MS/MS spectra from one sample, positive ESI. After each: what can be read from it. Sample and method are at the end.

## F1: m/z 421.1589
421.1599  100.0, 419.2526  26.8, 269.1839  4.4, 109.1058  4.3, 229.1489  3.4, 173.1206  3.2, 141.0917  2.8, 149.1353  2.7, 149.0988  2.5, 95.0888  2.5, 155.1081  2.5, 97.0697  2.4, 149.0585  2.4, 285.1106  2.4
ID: Ion formula probably C23H26NaO6+. Another ion of the same compound would help confirm this. RT = 4.5 min

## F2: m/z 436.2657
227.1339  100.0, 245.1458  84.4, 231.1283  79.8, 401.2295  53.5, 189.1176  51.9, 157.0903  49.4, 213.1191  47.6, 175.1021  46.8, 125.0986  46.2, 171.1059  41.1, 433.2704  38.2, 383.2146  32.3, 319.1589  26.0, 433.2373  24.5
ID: Precursor loses H2O + NH3 to 401.2295. RT = 4.6 min

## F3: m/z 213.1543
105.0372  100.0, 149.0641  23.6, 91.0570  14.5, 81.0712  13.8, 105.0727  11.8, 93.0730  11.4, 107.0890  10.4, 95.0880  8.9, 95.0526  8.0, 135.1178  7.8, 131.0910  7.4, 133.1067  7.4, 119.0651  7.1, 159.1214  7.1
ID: Unknown. RT = 4.7 min

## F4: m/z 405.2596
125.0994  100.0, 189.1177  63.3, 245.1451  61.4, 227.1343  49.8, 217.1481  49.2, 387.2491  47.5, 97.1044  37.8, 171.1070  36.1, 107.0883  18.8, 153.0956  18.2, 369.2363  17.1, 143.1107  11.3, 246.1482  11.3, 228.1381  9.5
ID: Ion formula probably C24H37O5+. This scan alone may not settle the call. Much of the strong signal is not assigned to this ion. RT = 4.7 min

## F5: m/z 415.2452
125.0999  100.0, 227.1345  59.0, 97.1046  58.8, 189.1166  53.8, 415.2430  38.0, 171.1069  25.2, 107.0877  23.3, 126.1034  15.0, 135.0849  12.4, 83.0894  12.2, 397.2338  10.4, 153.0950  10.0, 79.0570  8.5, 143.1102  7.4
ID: Ion formula probably C23H36NaO5+. Another ion of the same compound would help confirm this. Much of the strong signal is not assigned to this ion. RT = 4.9 min

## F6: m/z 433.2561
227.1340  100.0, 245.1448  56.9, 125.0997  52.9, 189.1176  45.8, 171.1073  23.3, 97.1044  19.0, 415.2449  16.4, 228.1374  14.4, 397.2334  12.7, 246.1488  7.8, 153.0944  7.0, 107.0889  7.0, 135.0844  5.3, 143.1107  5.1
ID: Precursor loses H2O to 415.2449, 2 H2O to 397.2334. RT = 4.9 min

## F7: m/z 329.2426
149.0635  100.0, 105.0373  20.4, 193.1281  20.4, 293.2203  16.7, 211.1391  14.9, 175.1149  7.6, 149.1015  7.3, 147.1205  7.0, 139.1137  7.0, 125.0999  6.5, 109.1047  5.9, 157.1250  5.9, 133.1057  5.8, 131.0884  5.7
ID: Precursor loses 2 H2O to 293.2203. Fragments with one fitting formula: 139.1137 C9H15O+. RT = 5.0 min

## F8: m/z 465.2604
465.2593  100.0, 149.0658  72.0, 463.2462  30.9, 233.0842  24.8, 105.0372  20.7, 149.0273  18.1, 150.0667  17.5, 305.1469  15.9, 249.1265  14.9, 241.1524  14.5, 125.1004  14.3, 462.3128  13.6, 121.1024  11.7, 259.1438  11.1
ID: Fragments with one fitting formula: 121.1024 C9H13+. RT = 5.2 min

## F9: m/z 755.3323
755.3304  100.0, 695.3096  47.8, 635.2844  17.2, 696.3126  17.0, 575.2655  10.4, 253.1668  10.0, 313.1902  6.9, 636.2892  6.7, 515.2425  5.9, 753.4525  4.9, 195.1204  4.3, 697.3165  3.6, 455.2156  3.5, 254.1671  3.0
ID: Precursor loses C2H4O2 to 695.3096, C6H12O6 to 575.2655. RT = 5.5 min

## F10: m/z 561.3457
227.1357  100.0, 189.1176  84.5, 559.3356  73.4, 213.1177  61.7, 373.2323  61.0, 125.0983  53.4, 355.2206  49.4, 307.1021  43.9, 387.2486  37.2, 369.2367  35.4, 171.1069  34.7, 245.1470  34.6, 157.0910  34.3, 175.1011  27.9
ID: No confident match or formula. RT = 5.6 min

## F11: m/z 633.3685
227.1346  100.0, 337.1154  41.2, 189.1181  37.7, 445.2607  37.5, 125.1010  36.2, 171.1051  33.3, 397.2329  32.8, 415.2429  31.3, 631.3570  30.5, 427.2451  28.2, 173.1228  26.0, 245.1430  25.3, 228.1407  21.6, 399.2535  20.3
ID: Unknown. RT = 5.6 min

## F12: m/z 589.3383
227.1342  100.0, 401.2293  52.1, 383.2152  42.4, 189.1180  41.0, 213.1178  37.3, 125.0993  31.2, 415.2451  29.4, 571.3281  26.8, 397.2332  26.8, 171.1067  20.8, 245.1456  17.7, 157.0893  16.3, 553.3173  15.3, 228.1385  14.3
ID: Precursor loses H2O to 571.3281, 2 H2O to 553.3173. RT = 5.6 min

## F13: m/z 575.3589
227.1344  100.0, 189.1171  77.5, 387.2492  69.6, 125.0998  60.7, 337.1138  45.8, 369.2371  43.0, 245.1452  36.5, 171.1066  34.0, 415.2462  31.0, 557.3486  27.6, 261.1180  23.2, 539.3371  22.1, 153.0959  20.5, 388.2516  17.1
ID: Precursor loses H2O to 557.3486, 2 H2O to 539.3371. RT = 5.7 min

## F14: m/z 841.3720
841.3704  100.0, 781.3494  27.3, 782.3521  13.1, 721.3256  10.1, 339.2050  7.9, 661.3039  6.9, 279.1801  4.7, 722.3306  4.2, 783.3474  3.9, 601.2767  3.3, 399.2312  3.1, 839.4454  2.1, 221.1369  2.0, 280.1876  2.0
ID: Precursor loses C2H4O2 to 781.3494, C6H12O6 to 661.3039. RT = 5.7 min

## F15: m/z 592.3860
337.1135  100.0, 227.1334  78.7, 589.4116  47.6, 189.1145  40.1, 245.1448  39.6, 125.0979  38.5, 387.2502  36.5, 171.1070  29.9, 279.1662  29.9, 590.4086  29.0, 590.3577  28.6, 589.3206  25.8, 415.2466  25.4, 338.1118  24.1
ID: Fragments with one fitting formula: 125.0979 C8H13O+. RT = 5.8 min

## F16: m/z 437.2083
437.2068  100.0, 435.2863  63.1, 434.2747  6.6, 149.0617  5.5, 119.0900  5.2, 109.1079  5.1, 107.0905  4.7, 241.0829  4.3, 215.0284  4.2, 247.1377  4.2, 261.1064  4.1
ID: Ion formula probably C23H30N2NaO5+. Another ion of the same compound would help confirm this. RT = 5.8 min

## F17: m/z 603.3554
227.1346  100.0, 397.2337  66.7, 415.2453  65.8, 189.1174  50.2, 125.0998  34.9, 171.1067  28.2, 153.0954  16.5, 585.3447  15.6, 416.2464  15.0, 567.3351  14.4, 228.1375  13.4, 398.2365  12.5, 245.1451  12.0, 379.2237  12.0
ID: Precursor loses H2O to 585.3447, 2 H2O to 567.3351. RT = 5.8 min

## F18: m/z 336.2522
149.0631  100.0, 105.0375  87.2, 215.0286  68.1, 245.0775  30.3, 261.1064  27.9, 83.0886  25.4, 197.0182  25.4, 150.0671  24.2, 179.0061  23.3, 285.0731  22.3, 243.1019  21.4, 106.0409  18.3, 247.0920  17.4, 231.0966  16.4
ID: Ion formula probably C20H34NO3+. This scan alone may not settle the call. Much of the strong signal is not assigned to this ion. RT = 6.2 min

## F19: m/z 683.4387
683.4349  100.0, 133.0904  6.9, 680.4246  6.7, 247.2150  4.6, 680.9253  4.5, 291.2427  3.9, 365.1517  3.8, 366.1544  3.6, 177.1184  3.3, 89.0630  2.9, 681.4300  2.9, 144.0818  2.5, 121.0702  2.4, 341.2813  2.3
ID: Ion formula probably C35H64NaO11+. This scan alone may not settle the call. RT = 7.0 min

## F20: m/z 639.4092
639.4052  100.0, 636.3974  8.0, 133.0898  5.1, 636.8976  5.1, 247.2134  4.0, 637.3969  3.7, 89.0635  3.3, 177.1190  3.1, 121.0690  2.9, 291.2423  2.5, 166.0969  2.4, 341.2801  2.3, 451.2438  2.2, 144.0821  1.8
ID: Ion formula probably C33H60NaO10+. This scan alone may not settle the call. RT = 7.0 min

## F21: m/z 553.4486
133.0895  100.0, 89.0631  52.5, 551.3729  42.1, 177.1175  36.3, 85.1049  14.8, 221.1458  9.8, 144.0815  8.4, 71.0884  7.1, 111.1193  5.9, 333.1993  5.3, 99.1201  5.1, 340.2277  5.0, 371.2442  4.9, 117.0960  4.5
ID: Ion formula probably C28H61N2O8+. Another ion of the same compound would help confirm this. Much of the strong signal is not assigned to this ion. RT = 7.3 min

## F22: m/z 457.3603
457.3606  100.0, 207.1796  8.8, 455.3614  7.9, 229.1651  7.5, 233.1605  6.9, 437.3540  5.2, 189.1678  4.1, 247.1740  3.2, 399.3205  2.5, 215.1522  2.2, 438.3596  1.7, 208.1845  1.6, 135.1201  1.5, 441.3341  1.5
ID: Precursor loses HF to 437.3540. RT = 7.6 min

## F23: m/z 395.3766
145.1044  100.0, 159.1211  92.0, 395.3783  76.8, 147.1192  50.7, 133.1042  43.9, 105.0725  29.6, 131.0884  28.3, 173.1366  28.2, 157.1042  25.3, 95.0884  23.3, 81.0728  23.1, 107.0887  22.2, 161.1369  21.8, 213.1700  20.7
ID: No confident match or formula. RT = 7.8 min

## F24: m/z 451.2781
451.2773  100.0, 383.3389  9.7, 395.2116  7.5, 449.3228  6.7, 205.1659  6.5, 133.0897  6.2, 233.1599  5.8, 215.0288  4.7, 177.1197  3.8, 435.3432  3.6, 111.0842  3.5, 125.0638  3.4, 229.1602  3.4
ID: Ion formula probably C27H40NaO4+. Another ion of the same compound would help confirm this. RT = 7.9 min

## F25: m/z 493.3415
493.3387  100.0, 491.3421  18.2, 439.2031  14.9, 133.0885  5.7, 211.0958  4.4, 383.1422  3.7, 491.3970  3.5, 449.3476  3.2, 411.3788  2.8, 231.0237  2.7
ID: Ion formula probably C29H46N2NaO3+. Another ion of the same compound would help confirm this. RT = 8.0 min

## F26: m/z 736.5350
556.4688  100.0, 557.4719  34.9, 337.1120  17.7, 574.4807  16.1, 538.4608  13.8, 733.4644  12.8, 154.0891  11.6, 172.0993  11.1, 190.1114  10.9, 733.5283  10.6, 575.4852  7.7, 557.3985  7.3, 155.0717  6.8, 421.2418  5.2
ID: Precursor loses C6H10O5 to 574.4807, C6H12O6 to 556.4688. RT = 8.3 min

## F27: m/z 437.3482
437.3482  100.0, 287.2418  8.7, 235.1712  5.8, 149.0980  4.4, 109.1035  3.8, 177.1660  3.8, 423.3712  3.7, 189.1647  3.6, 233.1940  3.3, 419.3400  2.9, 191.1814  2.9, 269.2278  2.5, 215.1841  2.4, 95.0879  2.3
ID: Precursor loses H2O to 419.3400. RT = 8.9 min

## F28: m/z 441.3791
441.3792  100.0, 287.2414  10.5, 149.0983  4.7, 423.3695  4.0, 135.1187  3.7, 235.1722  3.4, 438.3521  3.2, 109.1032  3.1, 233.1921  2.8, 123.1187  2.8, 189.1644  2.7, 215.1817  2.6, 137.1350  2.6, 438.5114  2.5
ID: Precursor loses H2O to 423.3695. Fragments with one fitting formula: 135.1187 C10H15+, 123.1187 C9H15+, 109.1032 C8H13+. RT = 8.9 min

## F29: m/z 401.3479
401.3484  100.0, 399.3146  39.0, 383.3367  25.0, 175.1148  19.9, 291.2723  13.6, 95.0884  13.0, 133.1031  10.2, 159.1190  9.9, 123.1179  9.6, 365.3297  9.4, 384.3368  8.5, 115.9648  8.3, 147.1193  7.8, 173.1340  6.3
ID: Precursor loses H2O to 383.3367, 2 H2O to 365.3297. Fragments with one fitting formula: 123.1179 C9H15+. RT = 8.9 min

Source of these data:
Species: Homo sapiens
MS platform: maXis
Preparation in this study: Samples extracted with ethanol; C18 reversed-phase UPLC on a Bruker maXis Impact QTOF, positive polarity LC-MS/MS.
This injection: method: C18 RP-UPLC maXis Impact positive mode; material: skin swab; clinical group: healthy late preterm infant
Tags: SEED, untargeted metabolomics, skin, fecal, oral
